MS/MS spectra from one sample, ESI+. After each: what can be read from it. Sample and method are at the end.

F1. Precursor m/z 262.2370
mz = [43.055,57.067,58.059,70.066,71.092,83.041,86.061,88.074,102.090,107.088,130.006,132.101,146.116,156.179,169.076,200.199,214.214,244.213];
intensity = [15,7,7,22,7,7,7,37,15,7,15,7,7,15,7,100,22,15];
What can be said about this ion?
Ion formula C14H32NO3+; adduct and structure open. This scan alone may not settle the call. Some main peaks are unassigned, so the spectrum may be mixed. Observed at 52 s.

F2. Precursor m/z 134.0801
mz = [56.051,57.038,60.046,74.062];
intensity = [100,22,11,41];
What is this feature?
Ion formula C5H12NO3+; adduct and structure open. This ion alone may not settle the call. Observed at 45 s.

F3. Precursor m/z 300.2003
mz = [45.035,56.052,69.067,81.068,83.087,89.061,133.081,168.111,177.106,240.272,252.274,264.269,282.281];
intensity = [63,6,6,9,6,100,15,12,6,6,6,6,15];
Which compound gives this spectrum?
Ion formula C12H30NO7+; adduct and structure open. This ion alone may not settle the call. Some main peaks are unassigned, so the spectrum may be mixed. Observed at 51 s.

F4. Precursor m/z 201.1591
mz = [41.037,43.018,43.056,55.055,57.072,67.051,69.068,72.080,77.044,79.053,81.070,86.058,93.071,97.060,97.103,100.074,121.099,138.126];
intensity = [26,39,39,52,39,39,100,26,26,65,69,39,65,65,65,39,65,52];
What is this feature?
Best ion formula, uncertain: C10H21N2O2+. This ion alone may not settle the call. Observed at 51 s.

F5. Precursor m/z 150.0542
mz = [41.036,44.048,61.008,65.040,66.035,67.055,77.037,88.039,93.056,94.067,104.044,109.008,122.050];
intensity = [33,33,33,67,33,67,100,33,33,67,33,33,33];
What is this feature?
Ion formula C8H8NO2+; adduct and structure open. Some main peaks are unassigned, so the spectrum may be mixed. Observed at 50 s.

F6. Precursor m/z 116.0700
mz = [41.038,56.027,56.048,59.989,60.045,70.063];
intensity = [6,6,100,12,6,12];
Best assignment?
Ion formula C5H10NO2+; adduct and structure open. This ion alone may not settle the call. Some main peaks are unassigned, so the spectrum may be mixed. Observed at 48 s.

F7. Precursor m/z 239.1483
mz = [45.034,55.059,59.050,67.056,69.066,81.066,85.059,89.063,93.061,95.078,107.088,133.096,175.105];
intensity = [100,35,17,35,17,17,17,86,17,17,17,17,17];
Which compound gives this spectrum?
Ion formula C10H23O6+; adduct and structure open. This scan alone may not settle the call. Some main peaks are unassigned, so the spectrum may be mixed. Observed at 47 s.

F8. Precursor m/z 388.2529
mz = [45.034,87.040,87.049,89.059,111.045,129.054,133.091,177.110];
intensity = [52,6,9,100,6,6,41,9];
label = ["C2H5O+","","","C4H9O2+ (piece *CCOCCO)","C6H7O2+","C6H9O3+","",""]
Identity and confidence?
[M+NH4]+ of C16H34O9, probably Octaethylene glycol, OCCOCCOCCOCCOCCOCCOCCOCCO. This scan alone may not settle the call. Confidence 0.85. Observed at 51 s.
Candidates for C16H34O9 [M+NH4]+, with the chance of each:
- Octaethylene glycol, OCCOCCOCCOCCOCCOCCOCCOCCO 85%
- none of these 15%

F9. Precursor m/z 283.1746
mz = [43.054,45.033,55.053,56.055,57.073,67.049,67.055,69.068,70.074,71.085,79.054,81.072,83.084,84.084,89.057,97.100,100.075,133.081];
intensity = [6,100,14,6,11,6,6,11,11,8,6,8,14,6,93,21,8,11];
label = ["C3H7+","C2H5O+","C4H7+","","","","C5H7+","C5H9+","","C5H11+","C6H7+","","","","","C7H13+ (C5H14O7 lost)","",""]
Identity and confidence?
[M+H]+ of C12H26O7; best candidate, uncertain: Hexaethylene glycol, OCCOCCOCCOCCOCCOCCO. This scan alone may not settle the call. Confidence 0.68. Observed at 50 s.
Candidates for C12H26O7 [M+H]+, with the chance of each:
- Hexaethylene glycol, OCCOCCOCCOCCOCCOCCO 68%
- none of these 32%

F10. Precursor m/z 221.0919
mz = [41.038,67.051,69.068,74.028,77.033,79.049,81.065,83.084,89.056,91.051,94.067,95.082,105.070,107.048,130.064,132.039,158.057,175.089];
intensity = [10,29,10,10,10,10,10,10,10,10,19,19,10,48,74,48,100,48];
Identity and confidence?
Best ion formula, uncertain: C11H13N2O3+. This spectrum alone may not be enough to confirm it. Observed at 51 s.

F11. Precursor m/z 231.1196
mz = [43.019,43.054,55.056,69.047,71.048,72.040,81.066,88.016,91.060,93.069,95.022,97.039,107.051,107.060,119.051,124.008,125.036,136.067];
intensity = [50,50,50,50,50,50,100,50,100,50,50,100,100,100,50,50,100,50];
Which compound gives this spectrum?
Ion formula C9H20NaO5+; adduct and structure open. This ion alone may not settle the call. Some main peaks are unassigned, so the spectrum may be mixed. The spectrum may be mixed. Observed at 46 s.

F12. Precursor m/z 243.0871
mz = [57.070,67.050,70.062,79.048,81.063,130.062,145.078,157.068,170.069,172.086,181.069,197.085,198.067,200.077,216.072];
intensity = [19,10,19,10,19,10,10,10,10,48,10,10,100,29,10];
label = ["","","","","","","","","","C10H10N3+ (C2HNO2 lost)","","","C11H8N3O+ (CH3NO lost)","",""]
Which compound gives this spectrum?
[M+H]+ of C12H10N4O2; a weak lead is lumichrome, Cc1cc2nc3[nH]c(=O)[nH]c(=O)c3nc2cc1C or something close to it. This scan alone may not settle the call. Confidence 0.53. Observed at 49 s.
Candidates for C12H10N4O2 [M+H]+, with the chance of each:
- lumichrome, Cc1cc2nc3[nH]c(=O)[nH]c(=O)c3nc2cc1C 21%
- 9,10-dimethylbenzo[g]pteridine-2,4-dione, Cc1cccc2nc3c(=O)[nH]c(=O)nc-3n(C)c12 3%
- none of these 76%

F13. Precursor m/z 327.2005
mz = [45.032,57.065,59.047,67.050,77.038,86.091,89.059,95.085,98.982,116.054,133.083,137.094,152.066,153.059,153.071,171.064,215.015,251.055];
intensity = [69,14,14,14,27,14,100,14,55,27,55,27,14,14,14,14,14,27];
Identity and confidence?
[M+H]+ of C14H30O8; a weak lead is heptaethylene glycol, OCCOCCOCCOCCOCCOCCOCCO or something close to it. Observed at 50 s.

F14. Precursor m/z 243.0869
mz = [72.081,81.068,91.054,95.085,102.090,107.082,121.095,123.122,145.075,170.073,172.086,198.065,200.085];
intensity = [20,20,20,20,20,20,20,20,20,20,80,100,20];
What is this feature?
Precursor loses CH3NO to 198.065. Tentative formulas, best first: C12H11N4O2+, score 0.89. The first would be C12H10N4O2 as [M+H]+. Assuming C12H11N4O2+: fragment formulas: 198.065 C11H8N3O+, 172.086 C10H10N3+, 145.075 C9H9N2+, 91.054 C7H7+. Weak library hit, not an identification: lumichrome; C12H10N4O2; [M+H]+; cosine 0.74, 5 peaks. The spectrum may be mixed. Observed at 46 s.

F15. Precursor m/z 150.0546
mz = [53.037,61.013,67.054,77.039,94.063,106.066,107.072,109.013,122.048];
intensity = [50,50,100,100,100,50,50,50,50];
label = ["C4H5+ (C4H3NO2 lost)","","C5H7+ (C3HNO2 lost)","C6H5+ (C2H3NO2 lost)","","C7H8N+ (CO2 lost)","","",""]
What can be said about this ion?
Ion formula C8H8NO2+; adduct and structure open. Confidence 0.99. Observed at 47 s.
Candidates, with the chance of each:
- Pyridoxal, Cc1ncc(CO)c(C=O)c1O as [M+H-H2O]+ 30%
- 7-methyl-3H-furo[2,3-c]pyridin-2-one, Cc1nccc2c1OC(=O)C2 as [M+H]+ 10%
- 2,3-dihydroxy-5-methylbenzonitrile, Cc1cc(O)c(O)c(C#N)c1 as [M+H]+ 7%
- none of these 53%

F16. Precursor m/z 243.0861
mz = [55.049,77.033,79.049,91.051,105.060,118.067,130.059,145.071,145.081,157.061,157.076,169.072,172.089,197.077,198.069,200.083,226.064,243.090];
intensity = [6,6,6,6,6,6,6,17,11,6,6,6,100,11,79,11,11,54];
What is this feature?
Best ion formula, uncertain: C12H11N4O2+. This scan alone may not settle the call. Some main peaks are unassigned, so the spectrum may be mixed. Observed at 52 s.

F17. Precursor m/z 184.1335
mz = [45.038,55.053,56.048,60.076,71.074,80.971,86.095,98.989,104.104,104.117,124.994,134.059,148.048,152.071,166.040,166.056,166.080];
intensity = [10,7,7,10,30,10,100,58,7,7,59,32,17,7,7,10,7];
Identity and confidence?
Best ion formula, uncertain: C10H18NO2+. This scan alone may not settle the call. Some main peaks are unassigned, so the spectrum may be mixed. Observed at 47 s.

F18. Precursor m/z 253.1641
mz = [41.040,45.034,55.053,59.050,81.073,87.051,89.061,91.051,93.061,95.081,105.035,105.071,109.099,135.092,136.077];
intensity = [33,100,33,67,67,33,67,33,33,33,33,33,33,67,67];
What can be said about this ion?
Best ion formula, uncertain: C11H25O6+. This spectrum alone may not be enough to confirm it. Some main peaks are unassigned, so the spectrum may be mixed. Observed at 47 s.

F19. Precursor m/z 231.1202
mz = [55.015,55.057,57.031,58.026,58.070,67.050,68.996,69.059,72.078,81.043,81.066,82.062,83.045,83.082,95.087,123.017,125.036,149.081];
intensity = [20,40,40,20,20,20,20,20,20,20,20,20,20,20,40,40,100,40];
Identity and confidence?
Best ion formula, uncertain: C9H20NaO5+. This ion alone may not settle the call. Some main peaks are unassigned, so the spectrum may be mixed. The spectrum may be mixed. Observed at 47 s.

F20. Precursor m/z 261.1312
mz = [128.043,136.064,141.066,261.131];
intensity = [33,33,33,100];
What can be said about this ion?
[M+Na]+ of C10H22O6; best candidate, uncertain: pentaethylene glycol, OCCOCCOCCOCCOCCO. This ion alone may not settle the call. Confidence 0.55. Observed at 50 s.

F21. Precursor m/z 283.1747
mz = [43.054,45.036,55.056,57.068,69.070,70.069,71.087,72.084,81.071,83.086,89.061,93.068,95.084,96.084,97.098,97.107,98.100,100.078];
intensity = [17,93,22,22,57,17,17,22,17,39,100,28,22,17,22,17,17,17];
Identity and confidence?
Ion formula C12H27O7+; adduct and structure open. This scan alone may not settle the call. Some main peaks are unassigned, so the spectrum may be mixed. The spectrum may be mixed. Observed at 46 s.

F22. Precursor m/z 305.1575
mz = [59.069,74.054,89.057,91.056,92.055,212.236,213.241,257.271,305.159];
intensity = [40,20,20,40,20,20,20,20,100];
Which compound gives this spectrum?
Best ion formula, uncertain: C12H26NaO7+. This ion alone may not settle the call. Observed at 50 s.

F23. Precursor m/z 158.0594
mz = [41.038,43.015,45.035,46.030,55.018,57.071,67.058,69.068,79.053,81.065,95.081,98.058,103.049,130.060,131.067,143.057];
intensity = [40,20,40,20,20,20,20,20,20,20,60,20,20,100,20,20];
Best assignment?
Ion formula C10H8NO+; adduct and structure open. This scan alone may not settle the call. Some main peaks are unassigned, so the spectrum may be mixed. Observed at 47 s.

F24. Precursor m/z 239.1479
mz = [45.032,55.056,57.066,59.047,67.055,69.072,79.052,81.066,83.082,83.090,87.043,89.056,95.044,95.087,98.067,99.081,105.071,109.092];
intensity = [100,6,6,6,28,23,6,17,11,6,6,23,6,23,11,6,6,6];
label = ["C2H5O+ (C8H18O5 lost)","","","","C5H7+ (C5H16O6 lost)","","","","","","C4H7O2+ (C6H16O4 lost)","","","C7H11+ (C3H12O6 lost)","","C6H11O+ (C4H12O5 lost)","",""]
Annotation?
[M+H]+ of C10H22O6, probably pentaethylene glycol, OCCOCCOCCOCCOCCO. This scan alone may not settle the call. Confidence 0.71. Observed at 48 s.
Candidates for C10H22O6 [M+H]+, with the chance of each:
- pentaethylene glycol, OCCOCCOCCOCCOCCO 71%
- none of these 29%

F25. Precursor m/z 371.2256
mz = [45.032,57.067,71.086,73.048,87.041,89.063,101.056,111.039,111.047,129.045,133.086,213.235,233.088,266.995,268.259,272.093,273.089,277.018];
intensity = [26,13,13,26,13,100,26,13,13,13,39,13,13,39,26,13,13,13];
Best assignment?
Fragments with one fitting formula: 71.086 C5H11+, 45.032 C2H5O+. Observed at 50 s.

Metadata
Source: Homo sapiens
Acquired on: ABI Sciex 6600 TripleTOF
Genotype: circLARP2 knockout
Material: Cultured cells
Strain: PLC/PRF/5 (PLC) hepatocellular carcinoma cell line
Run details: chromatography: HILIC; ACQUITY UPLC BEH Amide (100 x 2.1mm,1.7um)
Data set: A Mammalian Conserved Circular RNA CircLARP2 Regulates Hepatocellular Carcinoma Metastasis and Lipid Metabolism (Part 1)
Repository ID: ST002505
